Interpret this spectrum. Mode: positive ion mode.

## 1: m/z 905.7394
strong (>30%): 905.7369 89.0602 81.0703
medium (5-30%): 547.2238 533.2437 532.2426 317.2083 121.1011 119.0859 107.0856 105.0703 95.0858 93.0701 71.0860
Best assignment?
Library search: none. No confident formula. Fragments with one fitting formula: 119.0859 C9H11+, 107.0856 C8H11+, 105.0703 C8H9+, 95.0858 C7H11+, 93.0701 C7H9+, 89.0602 C4H9O2+, 81.0703 C6H9+, 71.0860 C5H11+. Possible markers: 89.0602 (polyethylene glycol unit). Retention time: 0.8 min.

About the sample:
Organism: Euphorbiaceae
Instrument: Q-Exactive Plus
Preparation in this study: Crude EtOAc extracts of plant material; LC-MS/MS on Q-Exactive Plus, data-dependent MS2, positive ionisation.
Sample: extract: ethyl acetate; setting: New Caledonia; method: Q-Exactive Plus, ddMS2, positive mode; material: plant crude extract
Data set: New Caledonian Euphorbiaceae part2
